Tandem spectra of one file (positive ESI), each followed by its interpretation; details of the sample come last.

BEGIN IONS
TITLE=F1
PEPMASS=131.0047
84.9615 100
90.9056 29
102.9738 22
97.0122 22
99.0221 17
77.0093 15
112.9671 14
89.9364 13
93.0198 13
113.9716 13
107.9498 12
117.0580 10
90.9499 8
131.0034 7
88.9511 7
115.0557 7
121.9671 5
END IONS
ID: Reads as inorganic or metal-containing ion. (p = 0.65). tR 2.9 min.

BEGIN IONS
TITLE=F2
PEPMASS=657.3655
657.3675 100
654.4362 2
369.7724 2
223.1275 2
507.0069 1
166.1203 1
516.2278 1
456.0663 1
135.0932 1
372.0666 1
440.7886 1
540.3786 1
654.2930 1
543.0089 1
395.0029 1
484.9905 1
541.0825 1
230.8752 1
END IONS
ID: Tentative composition C28H58NaO15+. This ion alone may not settle the call. tR 4.5 min.

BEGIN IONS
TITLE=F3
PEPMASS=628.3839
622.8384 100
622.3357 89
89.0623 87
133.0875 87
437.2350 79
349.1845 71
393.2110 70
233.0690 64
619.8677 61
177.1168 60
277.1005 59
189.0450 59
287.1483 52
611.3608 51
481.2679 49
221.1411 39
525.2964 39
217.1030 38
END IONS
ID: Losses from the precursor: NH3 to 611.3608. tR 5.0 min.

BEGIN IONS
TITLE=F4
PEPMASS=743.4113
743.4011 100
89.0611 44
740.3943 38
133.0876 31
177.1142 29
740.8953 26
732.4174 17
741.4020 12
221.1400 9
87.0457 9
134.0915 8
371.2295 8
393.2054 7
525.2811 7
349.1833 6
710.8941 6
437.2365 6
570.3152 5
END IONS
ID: No annotation. tR 5.2 min.

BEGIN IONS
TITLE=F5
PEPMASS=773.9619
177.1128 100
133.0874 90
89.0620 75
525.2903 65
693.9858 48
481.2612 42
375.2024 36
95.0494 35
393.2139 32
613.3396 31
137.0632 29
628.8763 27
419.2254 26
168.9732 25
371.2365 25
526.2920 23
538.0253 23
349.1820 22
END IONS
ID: Not annotated. tR 5.3 min.

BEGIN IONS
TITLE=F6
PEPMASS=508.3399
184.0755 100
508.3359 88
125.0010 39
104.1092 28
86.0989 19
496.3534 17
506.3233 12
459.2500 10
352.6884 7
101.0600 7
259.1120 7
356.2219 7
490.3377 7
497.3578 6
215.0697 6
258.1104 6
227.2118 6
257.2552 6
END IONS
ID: Tentative formulas, best first: C25H51NO7P+ (score 0.24, explains 42%). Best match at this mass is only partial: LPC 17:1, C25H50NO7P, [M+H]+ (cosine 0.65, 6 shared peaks). tR 8.2 min.

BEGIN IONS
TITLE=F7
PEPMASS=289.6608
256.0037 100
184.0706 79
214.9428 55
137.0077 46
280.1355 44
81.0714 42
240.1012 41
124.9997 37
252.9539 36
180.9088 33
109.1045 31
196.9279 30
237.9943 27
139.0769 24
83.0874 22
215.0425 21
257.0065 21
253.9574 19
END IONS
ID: Unassigned. tR 8.6 min.

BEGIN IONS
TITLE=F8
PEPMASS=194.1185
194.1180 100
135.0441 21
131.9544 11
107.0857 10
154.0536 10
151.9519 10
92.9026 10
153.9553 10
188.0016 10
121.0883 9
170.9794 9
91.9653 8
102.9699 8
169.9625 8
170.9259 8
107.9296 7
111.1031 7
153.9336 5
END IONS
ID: Tentative composition C11H16NO2+. The call may need more than this one scan. tR 10.5 min.

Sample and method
Organism or sample type: Mus musculus
Instrument: maXis 4G
Study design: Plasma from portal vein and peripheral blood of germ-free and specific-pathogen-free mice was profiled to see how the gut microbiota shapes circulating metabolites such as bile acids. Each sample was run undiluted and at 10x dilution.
Run details: material: portal vein blood plasma; setting: germ-free; dose: 10x dilution; extract: methanol
Title: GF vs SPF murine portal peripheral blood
